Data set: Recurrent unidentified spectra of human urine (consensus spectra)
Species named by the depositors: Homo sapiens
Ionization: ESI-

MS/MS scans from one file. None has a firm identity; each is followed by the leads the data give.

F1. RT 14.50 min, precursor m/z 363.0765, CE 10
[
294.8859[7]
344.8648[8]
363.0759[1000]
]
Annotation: Ion formula probably C14H19O9S-. This scan alone may not settle the call.

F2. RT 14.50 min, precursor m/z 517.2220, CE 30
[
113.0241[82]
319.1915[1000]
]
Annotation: Ion formula probably C25H38ClO9-. Estimated probability 0.62.
Peak formulas, by exact mass: 319.1915: C19H27O4-; 113.0241: C5H5O3-

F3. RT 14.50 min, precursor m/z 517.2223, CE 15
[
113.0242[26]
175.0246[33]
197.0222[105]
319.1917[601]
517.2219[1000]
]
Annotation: Ion formula probably C25H38ClO9-. Estimated probability 0.62.
Peak formulas, by exact mass: 517.2219: precursor; 319.1917: C19H27O4-; 197.0222: C6H10ClO5-; 175.0246: C6H7O6-; 113.0242: C5H5O3-

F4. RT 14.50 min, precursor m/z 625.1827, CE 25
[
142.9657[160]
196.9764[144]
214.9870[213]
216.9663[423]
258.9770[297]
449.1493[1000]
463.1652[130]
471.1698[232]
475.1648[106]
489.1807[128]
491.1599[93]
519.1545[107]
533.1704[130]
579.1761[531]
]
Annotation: Losses from the precursor: CH2O2 to 579.1761, C6H8O6 to 449.1493. No formula scored well. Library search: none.

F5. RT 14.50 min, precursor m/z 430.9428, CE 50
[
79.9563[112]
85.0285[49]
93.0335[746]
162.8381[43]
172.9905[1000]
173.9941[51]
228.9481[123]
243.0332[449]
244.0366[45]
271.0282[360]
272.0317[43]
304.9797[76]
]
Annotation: Ranked ion formulas (unconfirmed): C14H8ClN2O8S2-, score 0.12. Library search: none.

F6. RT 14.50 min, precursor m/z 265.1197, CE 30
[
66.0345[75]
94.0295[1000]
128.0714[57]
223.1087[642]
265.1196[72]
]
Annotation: Ion C13H17N2O4-, likely [M-H]- of C13H18N2O4; structure open. Estimated probability 0.89.
Chance of each structure for C13H18N2O4 [M-H]-: CC(=O)NC(CCCCn1cccc1C=O)C(=O)O (in silico): 0.19; CC(=O)NC(CCCCn1ccccc1=O)C(=O)O (in silico): 0.03; something else: 0.78
Peak formulas, by exact mass: 265.1196: precursor; 223.1087: C11H15N2O3- (C2H2O lost); 128.0714: C6H10NO2-; 94.0295: C5H4NO-; 66.0345: C4H4N-

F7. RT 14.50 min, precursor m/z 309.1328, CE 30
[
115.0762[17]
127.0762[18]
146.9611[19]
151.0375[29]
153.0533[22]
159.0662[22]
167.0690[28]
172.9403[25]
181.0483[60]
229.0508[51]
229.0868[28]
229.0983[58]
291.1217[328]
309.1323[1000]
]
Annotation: Losses from the precursor: H2O to 291.1217. No formula scored well. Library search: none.

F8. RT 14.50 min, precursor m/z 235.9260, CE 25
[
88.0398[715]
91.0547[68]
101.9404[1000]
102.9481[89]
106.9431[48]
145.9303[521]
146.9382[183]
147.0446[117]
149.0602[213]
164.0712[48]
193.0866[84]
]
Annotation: Likely inorganic or metal-containing ion. Estimated probability 0.80.

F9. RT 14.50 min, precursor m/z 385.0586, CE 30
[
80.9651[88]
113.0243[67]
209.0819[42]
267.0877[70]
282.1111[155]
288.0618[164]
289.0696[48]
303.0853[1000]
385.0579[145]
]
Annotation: Fragments with one fitting formula: 113.0243 C5H5O3-. Ranked ion formulas (unconfirmed): C16H17O9S-, score 0.17. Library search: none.

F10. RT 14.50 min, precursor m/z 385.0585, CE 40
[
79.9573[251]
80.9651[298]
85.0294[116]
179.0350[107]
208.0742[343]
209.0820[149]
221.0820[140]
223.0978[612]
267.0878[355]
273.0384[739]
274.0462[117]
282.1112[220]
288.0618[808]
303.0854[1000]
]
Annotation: Ion formula probably C14H18NaO9S-. Another ion of the same compound would help confirm this. Estimated probability 0.66.
Peak formulas, by exact mass: 303.0854: C14H16NaO6- (H2O3S lost); 282.1112: C14H18O6-•; 267.0878: C13H15O6-; 223.0978: C12H15O4-; 221.0820: C12H13O4-; 209.0820: C11H13O4-; 208.0742: C11H12O4-•; 179.0350: C9H7O4-; 85.0294: C4H5O2-; 80.9651: HO3S-

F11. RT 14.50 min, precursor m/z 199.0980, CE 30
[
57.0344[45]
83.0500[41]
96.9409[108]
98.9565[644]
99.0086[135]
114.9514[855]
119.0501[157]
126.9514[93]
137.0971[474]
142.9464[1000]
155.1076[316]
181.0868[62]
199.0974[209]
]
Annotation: Ion formula probably C10H15O4-. Much of the strong signal is not assigned to this ion.

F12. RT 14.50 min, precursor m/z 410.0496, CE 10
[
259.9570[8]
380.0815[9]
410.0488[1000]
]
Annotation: The ion is C16H16N3O6S2-. This scan alone may not settle the call.

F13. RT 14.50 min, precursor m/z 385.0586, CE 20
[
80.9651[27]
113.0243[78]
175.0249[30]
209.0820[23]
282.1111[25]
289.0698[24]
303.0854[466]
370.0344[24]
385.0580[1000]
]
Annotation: Fragments with one fitting formula: 113.0243 C5H5O3-. Ranked ion formulas (unconfirmed): C16H17O9S-, score 0.18. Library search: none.

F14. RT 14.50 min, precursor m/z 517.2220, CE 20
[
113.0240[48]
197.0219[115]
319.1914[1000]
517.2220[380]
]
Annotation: Ion formula probably C25H38ClO9-. Estimated probability 0.62.
Peak formulas, by exact mass: 517.2220: precursor; 319.1914: C19H27O4-; 197.0219: C6H10ClO5-; 113.0240: C5H5O3-

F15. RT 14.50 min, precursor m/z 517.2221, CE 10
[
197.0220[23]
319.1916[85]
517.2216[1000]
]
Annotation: Ion formula probably C25H38ClO9-. Estimated probability 0.62.
Peak formulas, by exact mass: 517.2216: precursor; 319.1916: C19H27O4-; 197.0220: C6H10ClO5-

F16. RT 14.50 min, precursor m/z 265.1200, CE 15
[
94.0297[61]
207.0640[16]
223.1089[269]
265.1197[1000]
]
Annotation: Ion C13H17N2O4-, likely [M-H]- of C13H18N2O4; structure open. This scan alone may not settle the call. Estimated probability 0.83.
Chance of each structure for C13H18N2O4 [M-H]-: CC(=O)NC(CCCCn1cccc1C=O)C(=O)O (in silico): 0.17; CC(=O)NC(CCCCn1ccccc1=O)C(=O)O (in silico): 0.03; something else: 0.80
Peak formulas, by exact mass: 265.1197: precursor; 223.1089: C11H15N2O3- (C2H2O lost); 94.0297: C5H4NO-

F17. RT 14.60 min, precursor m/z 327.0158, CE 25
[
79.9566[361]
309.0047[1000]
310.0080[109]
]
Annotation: Ion C11H12NaO8S-, likely [M+Na-2H]- of C11H14O8S; structure open. Another ion of the same compound would help confirm this. Estimated probability 0.85.
Peak formulas, by exact mass: 309.0047: C11H10NaO7S- (H2O lost)

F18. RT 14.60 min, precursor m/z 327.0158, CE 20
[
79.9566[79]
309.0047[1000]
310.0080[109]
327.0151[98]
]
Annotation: Ion C11H12NaO8S-, likely [M+Na-2H]- of C11H14O8S; structure open. Another ion of the same compound would help confirm this. Estimated probability 0.84.
Peak formulas, by exact mass: 327.0151: precursor; 309.0047: C11H10NaO7S- (H2O lost)

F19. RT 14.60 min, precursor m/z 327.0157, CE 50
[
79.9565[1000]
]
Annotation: Ion C11H12NaO8S-, likely [M+Na-2H]- of C11H14O8S; structure open. Another ion of the same compound would help confirm this. Estimated probability 0.85.

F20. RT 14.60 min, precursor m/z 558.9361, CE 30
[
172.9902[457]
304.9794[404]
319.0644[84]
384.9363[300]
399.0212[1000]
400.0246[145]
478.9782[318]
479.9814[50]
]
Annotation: Likely inorganic or metal-containing ion. This scan alone may not settle the call. Estimated probability 0.76.

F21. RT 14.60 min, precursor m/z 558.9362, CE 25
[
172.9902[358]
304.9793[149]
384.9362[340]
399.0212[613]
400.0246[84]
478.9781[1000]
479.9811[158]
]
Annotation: Likely inorganic or metal-containing ion. This scan alone may not settle the call. Estimated probability 0.76.

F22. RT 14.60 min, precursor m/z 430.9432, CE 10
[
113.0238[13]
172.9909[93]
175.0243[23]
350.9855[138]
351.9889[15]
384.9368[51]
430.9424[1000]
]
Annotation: Losses from the precursor: CH2O2 to 384.9368, SO3 to 350.9855. Ranked ion formulas (unconfirmed): C14H8ClN2O8S2-, score 0.20. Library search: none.

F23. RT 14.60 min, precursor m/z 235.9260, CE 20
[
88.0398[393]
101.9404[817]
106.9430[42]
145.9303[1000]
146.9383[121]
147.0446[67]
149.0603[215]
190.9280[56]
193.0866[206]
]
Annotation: Likely inorganic or metal-containing ion. Estimated probability 0.80.

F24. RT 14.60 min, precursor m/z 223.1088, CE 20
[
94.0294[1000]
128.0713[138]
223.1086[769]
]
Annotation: Ion formula probably C11H15N2O3-. Estimated probability 0.70.
Peak formulas, by exact mass: 223.1086: precursor; 128.0713: C6H10NO2- (C5H5NO lost); 94.0294: C5H4NO-

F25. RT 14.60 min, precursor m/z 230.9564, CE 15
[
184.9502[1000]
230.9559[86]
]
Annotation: Likely inorganic or metal-containing ion. Estimated probability 0.80.

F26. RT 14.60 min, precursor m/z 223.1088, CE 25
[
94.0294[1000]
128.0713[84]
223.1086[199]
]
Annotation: Ion formula probably C11H15N2O3-. Estimated probability 0.70.
Peak formulas, by exact mass: 223.1086: precursor; 128.0713: C6H10NO2- (C5H5NO lost); 94.0294: C5H4NO-

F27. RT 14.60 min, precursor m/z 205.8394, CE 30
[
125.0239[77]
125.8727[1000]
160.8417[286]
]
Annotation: Likely inorganic or metal-containing ion. Estimated probability 0.80.

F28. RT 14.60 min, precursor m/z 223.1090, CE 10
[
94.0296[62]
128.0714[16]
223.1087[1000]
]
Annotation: Ion formula probably C11H15N2O3-. Estimated probability 0.70.
Peak formulas, by exact mass: 223.1087: precursor; 128.0714: C6H10NO2- (C5H5NO lost); 94.0296: C5H4NO-

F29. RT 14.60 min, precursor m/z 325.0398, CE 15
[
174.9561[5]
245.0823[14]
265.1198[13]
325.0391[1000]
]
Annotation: Ion formula probably C14H13O7S-. This scan alone may not settle the call.
